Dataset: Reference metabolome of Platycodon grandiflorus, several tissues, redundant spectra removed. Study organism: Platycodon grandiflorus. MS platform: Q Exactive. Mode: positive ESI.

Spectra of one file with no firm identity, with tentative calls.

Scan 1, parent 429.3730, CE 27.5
411.3621, int 999 C29H47O+ loss of H2O
95.0861, int 287 C7H11+
429.3763, int 238 C29H49O2+ (precursor)
69.0707, int 186 C5H9+
133.1014, int 174 C10H13+
81.0705, int 164 C6H9+
105.0704, int 146 C8H9+
107.0860, int 144 C8H11+
393.3527, int 144 C29H45+ loss of 2 H2O
109.1016, int 138 C8H13+
83.0863, int 123 C6H11+
157.1011, int 116 C12H13+
93.0705, int 110 C7H9+
119.0857, int 108 C9H11+
121.1014, int 107 C9H13+
412.3649, int 106
67.0550, int 105 C5H7+
57.0707, int 93 C4H9+
91.0545, int 92 C7H7+
149.0966, int 92 C10H13O+
55.0552, int 88 C4H7+
135.1172, int 85 C10H15+
145.1008, int 85 C11H13+
163.1123, int 80 C11H15O+
97.1016, int 79 C7H13+
159.1170, int 75 C12H15+
69.8808, int 64
71.0863, int 64 C5H11+
ID: Likely formula C29H48O2 ([M+H]+, ion C29H49O2+). Estimated probability 0.74.
Chance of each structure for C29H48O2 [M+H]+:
6alpha-hydroxystigmast-4-en-3-one, CCC(CCC(C)C1CCC2C3CC(O)C4=CC(=O)CCC4(C)C3CCC12C)C(C)C, p=0.13
CCC(CCC(C)C1CCC2C3C(=O)C=C4CC(O)CCC4(C)C3CCC12C)C(C)C, p=0.08
something else, p=0.79

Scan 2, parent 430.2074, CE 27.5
215.1071, int 999 C14H15O2+
101.0602, int 843 C5H9O2+
145.0651, int 667 C10H9O+
133.0649, int 645 C9H9O+
105.0703, int 565 C8H9+
79.0551, int 445 C6H7+
115.0548, int 376 C9H7+
91.0548, int 359 C7H7+
85.0291, int 341 C4H5O2+
69.0342, int 294 C4H5O+
71.0499, int 291 C4H7O+
117.0700, int 257 C9H9+
81.0706, int 244 C6H9+
103.0546, int 242 C8H7+
55.0186, int 195 C3H3O+
95.0497, int 187 C6H7O+
53.0394, int 164 C4H5+
121.0654, int 160 C8H9O+
127.0397, int 155 C6H7O3+
67.0551, int 147 C5H7+
55.0551, int 145 C4H7+
83.0499, int 144 C5H7O+
97.0291, int 142 C5H5O2+
107.0496, int 142 C7H7O+
93.0703, int 140 C7H9+
107.0861, int 137 C8H11+
159.0805, int 137 C11H11O+
95.0859, int 134 C7H11+
ID: Ion formula probably C20H32NO9+. Estimated probability 0.83.

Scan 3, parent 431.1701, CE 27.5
69.0343, int 999 C4H5O+
431.1696, int 851 C23H27O8+ (precursor)
71.0499, int 482 C4H7O+
91.0548, int 451 C7H7+
155.0856, int 303 C12H11+
128.0623, int 289 C10H8+•
171.0806, int 285 C12H11O+
129.0702, int 284 C10H9+
105.0703, int 278 C8H9+
79.0549, int 274 C6H7+
165.0700, int 265 C13H9+
309.1482, int 265
145.0649, int 254 C10H9O+
255.1377, int 249 C17H19O2+
143.0857, int 247 C11H11+
117.0702, int 244 C9H9+
141.0698, int 244 C11H9+
167.0854, int 243 C13H11+
81.0341, int 230 C5H5O+
179.0854, int 210 C14H11+
153.0699, int 209 C12H9+
197.0962, int 202 C14H13O+
187.0751, int 201 C12H11O2+
169.1015, int 198 C13H13+
115.0545, int 188 C9H7+
87.0083, int 186 C3H3O3+
241.1226, int 184 C16H17O2+
273.1489, int 184 C17H21O3+
ID: Ion formula probably C23H27O8+. Estimated probability 0.76.

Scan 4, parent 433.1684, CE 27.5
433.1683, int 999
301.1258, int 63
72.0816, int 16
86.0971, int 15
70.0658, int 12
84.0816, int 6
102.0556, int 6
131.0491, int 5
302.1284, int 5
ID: Mass differences fit C5H8O4 to 301.1258. Fragments with one fitting formula: 131.0491 C9H7O+, 102.0556 C4H8NO2+, 86.0971 C5H12N+.

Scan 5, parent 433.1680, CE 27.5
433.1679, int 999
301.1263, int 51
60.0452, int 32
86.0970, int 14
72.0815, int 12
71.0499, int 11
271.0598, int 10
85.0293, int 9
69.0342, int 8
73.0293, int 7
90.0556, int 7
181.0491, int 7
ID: Mass differences fit C5H8O4 to 301.1263. Fragments with one fitting formula: 90.0556 C3H8NO2+, 86.0970 C5H12N+, 71.0499 C4H7O+, 69.0342 C4H5O+.

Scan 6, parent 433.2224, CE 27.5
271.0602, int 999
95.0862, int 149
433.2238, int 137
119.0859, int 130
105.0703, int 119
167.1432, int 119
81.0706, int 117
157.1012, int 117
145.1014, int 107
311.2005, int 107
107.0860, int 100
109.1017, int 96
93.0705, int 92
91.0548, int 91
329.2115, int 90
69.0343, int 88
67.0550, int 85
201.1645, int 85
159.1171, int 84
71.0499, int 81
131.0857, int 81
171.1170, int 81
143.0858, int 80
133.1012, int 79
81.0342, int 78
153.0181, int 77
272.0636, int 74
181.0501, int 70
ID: Composition C24H33O7+; not identified further.

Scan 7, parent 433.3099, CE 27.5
85.0654, int 999 C5H9O+
113.0002, int 720
59.0500, int 665 C3H7O+
169.0262, int 663
119.0858, int 626 C9H11+
91.0548, int 524 C7H7+
433.3092, int 475 C30H41O2+ (precursor)
105.0704, int 462 C8H9+
271.0602, int 458
95.0862, int 405 C7H11+
121.1014, int 396 C9H13+
93.0704, int 384 C7H9+
55.0551, int 370 C4H7+
145.1012, int 345 C11H13+
151.1116, int 334 C10H15O+
109.1018, int 299 C8H13+
157.1013, int 296 C12H13+
81.0706, int 285 C6H9+
133.1011, int 278 C10H13+
107.0862, int 261 C8H11+
137.0963, int 255 C9H13O+
131.0856, int 252 C10H11+
125.0962, int 241 C8H13O+
79.0550, int 236 C6H7+
67.0551, int 224 C5H7+
171.1172, int 221 C13H15+
69.0708, int 190 C5H9+
183.1163, int 173
ID: Ion formula probably C30H41O2+. Estimated probability 0.81.
Chance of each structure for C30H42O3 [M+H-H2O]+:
CC(C=CC=C(C)C=CC1=C(C)CC(O)CC1(C)C)=CC=CC=C(C)C=CC(=O)C(C)(C)O, p=0.06
CC(C=CC=C(C)C=CC12OC1(C)CC(O)CC2(C)C)=CC=CC=C(C)C=CC=C(C)CO (in silico), p=0.05
something else, p=0.89

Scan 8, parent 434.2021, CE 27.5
131.0492, int 999 C9H7O+
163.0755, int 687 C10H11O2+
255.1224, int 440 C13H19O5+
181.0861, int 371 C10H13O3+
103.0547, int 314 C8H7+
166.0628, int 189 C9H10O3+•
137.0598, int 181 C8H9O2+
237.1118, int 135 C13H17O4+
123.0448, int 126 C7H7O2+
85.0290, int 125 C4H5O2+
148.0522, int 123 C9H8O2+•
138.0679, int 112 C8H10O2+•
91.0549, int 98 C7H7+
119.0495, int 86 C8H7O+
151.0752, int 75 C9H11O2+
57.0344, int 72 C3H5O+
93.0703, int 62 C7H9+
75.0446, int 61 C3H7O2+
147.0444, int 58 C9H7O2+
127.0399, int 57 C6H7O3+
81.0342, int 55 C5H5O+
164.0780, int 53
103.0489, int 51
69.0344, int 48 C4H5O+
63.0643, int 47
ID: Tentatively COc1cc(C=CCO)ccc1OC(CO)COC1OC(CO)C(O)C(O)C1O or a related isomer (C19H28O10, [M+NH4]+). Estimated probability 0.52.
Chance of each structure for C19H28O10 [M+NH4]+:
COc1cc(C=CCO)ccc1OC(CO)COC1OC(CO)C(O)C(O)C1O, p=0.28
COc1cc(C=CCOC(CO)COC2OC(CO)C(O)C(O)C2O)ccc1O, p=0.13
something else, p=0.59
